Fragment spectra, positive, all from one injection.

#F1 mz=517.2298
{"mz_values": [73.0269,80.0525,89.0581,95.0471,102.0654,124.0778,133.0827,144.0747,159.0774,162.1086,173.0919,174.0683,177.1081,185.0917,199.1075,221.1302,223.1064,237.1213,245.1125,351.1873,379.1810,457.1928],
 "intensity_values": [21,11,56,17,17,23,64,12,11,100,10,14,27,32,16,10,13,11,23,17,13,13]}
Small ions: 173.0919 C7H13N2O3+. Elutes at 3.3 min.

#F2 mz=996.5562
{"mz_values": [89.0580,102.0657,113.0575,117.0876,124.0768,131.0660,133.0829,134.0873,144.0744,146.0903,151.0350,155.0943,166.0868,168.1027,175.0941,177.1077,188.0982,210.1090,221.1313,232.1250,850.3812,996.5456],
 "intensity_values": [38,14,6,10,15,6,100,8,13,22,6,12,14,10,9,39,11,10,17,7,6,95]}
Small ions: 168.1027 C9H14NO2+, 102.0657 C3H8N3O+. Elutes at 3.3 min.

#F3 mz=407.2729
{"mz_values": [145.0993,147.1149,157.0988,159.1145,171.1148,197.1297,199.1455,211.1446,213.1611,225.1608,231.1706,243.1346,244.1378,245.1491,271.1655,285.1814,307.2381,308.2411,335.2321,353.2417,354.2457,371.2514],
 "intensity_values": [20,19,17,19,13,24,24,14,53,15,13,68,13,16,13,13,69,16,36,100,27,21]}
Losses from the precursor: 2 H2O to 371.2514, 3 H2O to 353.2417. Elutes at 3.4 min.

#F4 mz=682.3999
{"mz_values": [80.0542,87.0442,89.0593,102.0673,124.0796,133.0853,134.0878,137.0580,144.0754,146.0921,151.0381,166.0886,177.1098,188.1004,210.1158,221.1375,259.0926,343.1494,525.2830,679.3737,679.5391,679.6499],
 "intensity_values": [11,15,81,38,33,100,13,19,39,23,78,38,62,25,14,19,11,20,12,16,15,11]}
Small ions: 146.0921 C5H12N3O2+, 89.0593 C4H9O2+, 87.0442 C4H7O2+. Commonly read as 89.0593 (polyethylene glycol unit), though other structures fit. Elutes at 3.4 min.

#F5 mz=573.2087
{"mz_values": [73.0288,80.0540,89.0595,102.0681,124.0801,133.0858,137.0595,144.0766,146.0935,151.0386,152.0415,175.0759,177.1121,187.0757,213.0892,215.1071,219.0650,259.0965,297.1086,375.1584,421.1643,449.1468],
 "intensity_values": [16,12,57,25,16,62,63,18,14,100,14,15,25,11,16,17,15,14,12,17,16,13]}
Small ions: 144.0766 C5H10N3O2+, 89.0595 C4H9O2+, 73.0288 C3H5O2+. Commonly read as 89.0595 (polyethylene glycol unit), though other structures fit. Elutes at 3.4 min.

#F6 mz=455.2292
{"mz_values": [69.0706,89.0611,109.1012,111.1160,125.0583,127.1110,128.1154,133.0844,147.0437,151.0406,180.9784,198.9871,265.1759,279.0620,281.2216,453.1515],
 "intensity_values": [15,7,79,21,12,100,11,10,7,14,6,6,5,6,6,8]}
Small ions: 109.1012 C8H13+, 69.0706 C5H9+. Elutes at 3.4 min.

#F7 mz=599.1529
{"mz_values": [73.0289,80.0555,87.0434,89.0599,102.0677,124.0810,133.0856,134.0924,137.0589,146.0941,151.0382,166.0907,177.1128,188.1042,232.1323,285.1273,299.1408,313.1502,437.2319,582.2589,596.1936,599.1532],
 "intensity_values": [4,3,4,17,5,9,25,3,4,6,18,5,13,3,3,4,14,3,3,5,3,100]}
Small ions: 89.0599 C4H9O2+, 73.0289 C3H5O2+. Commonly read as 89.0599 (polyethylene glycol unit), though other structures fit. Elutes at 3.5 min.

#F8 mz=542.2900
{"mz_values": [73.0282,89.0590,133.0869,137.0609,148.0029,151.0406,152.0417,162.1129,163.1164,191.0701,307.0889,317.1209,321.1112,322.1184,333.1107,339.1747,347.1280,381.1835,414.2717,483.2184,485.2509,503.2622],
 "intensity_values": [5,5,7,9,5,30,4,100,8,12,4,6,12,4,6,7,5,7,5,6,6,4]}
Tentative formulas, best first: C26H44N3O7S+ 0.15. Small ions: 162.1129 C7H16NO3+, 133.0869 C6H13O3+, 73.0282 C3H5O2+. Elutes at 3.5 min.

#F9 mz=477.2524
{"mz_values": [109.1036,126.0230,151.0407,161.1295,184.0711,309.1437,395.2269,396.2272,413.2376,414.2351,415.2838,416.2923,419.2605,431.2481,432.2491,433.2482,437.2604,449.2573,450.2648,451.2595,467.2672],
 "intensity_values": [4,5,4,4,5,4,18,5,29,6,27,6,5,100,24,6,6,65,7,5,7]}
Tentative formulas, best first: C24H37N4O4S+ 0.14. Losses from the precursor: CO to 449.2573, CH2O2 to 431.2481, CH2O2 + H2O to 413.2376. Elutes at 4.3 min.

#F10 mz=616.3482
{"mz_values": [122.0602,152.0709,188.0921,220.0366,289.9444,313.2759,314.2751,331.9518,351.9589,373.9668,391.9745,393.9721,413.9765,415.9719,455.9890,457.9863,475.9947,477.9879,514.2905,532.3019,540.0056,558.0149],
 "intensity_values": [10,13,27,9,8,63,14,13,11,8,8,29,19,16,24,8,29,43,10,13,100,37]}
Ion C27H55NO12P+, likely [M+H]+ of C27H54NO12P; structure open. Much of the strong signal is not assigned to this ion. Elutes at 4.6 min.

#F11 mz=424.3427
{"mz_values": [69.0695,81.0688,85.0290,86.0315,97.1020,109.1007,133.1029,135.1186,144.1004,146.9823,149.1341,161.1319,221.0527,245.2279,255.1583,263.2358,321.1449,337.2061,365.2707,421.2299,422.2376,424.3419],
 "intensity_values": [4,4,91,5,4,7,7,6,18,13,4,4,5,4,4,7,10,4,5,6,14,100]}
Ion formula C25H46NO4+; adduct and structure open. A better scan would help confirm this. Confidence 0.97. Elutes at 5.1 min.

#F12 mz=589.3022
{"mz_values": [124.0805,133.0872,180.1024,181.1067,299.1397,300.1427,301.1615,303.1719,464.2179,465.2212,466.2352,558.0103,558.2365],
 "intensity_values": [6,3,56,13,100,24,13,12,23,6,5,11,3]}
[M+H]+ of C33H40N4O6; a weak lead is C=CC1=C(C)C(Cc2[nH]c(Cc3[nH]c(C=C4NC(=O)C(C)=C4CC)c(C)c3CCC(=O)O)c(CCC(=O)O)c2C)NC1=O or something close to it. Likely class: Tetrapyrroles and derivatives. Confidence 0.51. Elutes at 5.3 min.

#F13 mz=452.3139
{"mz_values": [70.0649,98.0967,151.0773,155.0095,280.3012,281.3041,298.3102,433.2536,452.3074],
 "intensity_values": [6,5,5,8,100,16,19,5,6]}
Tentatively the lipid LPE O-17:1 (C22H46NO6P, [M+H]+). Confidence 0.62. Elutes at 5.4 min.

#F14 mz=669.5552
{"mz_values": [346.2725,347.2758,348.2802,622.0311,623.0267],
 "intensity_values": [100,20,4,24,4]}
Tentative composition C40H74N2NaO4+. Confidence 0.76. Elutes at 5.6 min.

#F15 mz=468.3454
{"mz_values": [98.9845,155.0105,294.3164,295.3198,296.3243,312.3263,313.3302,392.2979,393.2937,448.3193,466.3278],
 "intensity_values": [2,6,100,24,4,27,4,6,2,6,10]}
Probably LPE O-18:0, C23H50NO6P, as [M+H]+. Confidence 0.89. Elutes at 5.7 min.

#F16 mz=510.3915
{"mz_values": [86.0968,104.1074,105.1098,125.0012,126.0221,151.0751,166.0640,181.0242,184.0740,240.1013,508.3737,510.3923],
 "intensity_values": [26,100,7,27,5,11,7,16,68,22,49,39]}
Ion C26H57NO6P+, likely [M+H]+ of C26H56NO6P; structure open. Confidence 0.98. Elutes at 5.9 min.

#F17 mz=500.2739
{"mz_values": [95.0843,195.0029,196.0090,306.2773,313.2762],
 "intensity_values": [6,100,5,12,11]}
[M+Na]+ of C23H44NO7P; a weak lead is GP-NAE 18:2, CCCCCC=CCC=CCCCCCCCC(=O)NCCOP(=O)(O)OCC(O)CO or something close to it. Confidence 0.57. Elutes at 5.9 min.
Ranked candidates for C23H44NO7P [M+Na]+: GP-NAE 18:2, CCCCCC=CCC=CCCCCCCCC(=O)NCCOP(=O)(O)OCC(O)CO, p=0.57; CCCCCC=CCC=CCCCCCCCC(=O)C(CN)OP(=O)(O)OCC(O)CO, p=0.04; none of these, p=0.39

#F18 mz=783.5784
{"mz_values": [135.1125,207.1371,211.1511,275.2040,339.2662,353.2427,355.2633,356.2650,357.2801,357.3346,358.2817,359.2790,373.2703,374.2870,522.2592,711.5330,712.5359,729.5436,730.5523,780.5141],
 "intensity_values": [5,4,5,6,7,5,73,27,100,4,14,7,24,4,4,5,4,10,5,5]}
[M+H]+ of C48H78O8; a weak lead is CC(CCC(=O)O)C1CCC2C3C(O)CC4CC(OC(=O)CCC(C)C5CCC6C7C(O)CC8CC(O)CCC8(C)C7CC(O)C56C)CCC4(C)C3CCC12C or something close to it. A better scan would help confirm this. Confidence 0.51. Elutes at 6.1 min.
Ranked candidates for C48H78O8 [M+H]+: CC(CCC(=O)O)C1CCC2C3C(O)CC4CC(OC(=O)CCC(C)C5CCC6C7C(O)CC8CC(O)CCC8(C)C7CC(O)C56C)CCC4(C)C3CCC12C, p=0.27; CC(CCC(=O)OC1CCC2(C)C(C1)CC(O)C1C2CC(O)C2(C)C(C(C)CCC(=O)O)CCC12)C1CCC2C3CCC4CC(O)CCC4(C)C3CC(O)C12C, p=0.07; CC(CCC(=O)OC1CCC2(C)C(C1)CC(O)C1C2CC(O)C2(C)C(C(C)CCC(=O)O)CCC12)C1CCC2C3C(O)CC4CC(O)CCC4(C)C3CCC12C, p=0.05; none of these, p=0.61

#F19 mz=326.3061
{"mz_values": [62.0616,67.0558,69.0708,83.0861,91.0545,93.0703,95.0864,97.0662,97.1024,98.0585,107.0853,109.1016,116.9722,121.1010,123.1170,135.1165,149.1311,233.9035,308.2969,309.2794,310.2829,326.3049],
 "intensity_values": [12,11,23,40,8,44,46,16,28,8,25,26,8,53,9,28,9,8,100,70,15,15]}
Peaks explained: 309.2794 C20H37O2+, 121.1010 C9H13+. Ion formula C20H40NO2+; adduct and structure open. Confidence 1.00. Elutes at 6.1 min.

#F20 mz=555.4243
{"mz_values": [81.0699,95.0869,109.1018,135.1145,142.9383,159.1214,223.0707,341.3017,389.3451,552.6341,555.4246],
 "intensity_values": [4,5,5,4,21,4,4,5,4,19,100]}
Small ions: 109.1018 C8H13+, 81.0699 C6H9+. Elutes at 7.5 min.

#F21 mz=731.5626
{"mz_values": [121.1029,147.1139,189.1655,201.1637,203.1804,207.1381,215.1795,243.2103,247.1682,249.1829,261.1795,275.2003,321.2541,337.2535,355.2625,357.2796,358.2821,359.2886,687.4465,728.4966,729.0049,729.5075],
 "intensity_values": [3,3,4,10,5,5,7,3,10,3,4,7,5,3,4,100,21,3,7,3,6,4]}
Tentative composition C48H75O5+. A better scan would help confirm this. Confidence 0.72. Elutes at 7.7 min.
Ranked candidates for C48H74O5 [M+H]+: CCC=CCC=CCC=CCC=CCC=CCC=CCCCCC(=O)OC1CCC2(C)C(CCC3C2CC(O)C2(C)C(C(C)CCC(=O)O)CCC32)C1, p=0.28; CC1(C)C2CCC1(C)C1OC(C3C(OC4OC5C(C4C4CC6C7CCC(C)(C6O4)C7(C)C)C4CCC5(C)C4(C)C)OC4C3C3CCC4(C)C3(C)C)CC21, p=0.05; none of these, p=0.67

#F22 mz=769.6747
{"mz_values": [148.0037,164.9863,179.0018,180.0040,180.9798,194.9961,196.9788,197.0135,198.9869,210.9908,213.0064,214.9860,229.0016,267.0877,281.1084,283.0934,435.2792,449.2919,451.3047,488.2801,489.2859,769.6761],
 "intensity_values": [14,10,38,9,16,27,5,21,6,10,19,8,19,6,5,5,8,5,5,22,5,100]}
No confident match or formula. Elutes at 9.0 min.

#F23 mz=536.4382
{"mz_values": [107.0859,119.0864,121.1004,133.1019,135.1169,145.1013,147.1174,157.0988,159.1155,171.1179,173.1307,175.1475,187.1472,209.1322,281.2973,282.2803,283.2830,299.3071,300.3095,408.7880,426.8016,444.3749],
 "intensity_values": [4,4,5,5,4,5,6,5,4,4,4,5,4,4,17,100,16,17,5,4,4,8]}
Small ions: 147.1174 C11H15+, 145.1013 C11H13+. Elutes at 9.6 min.
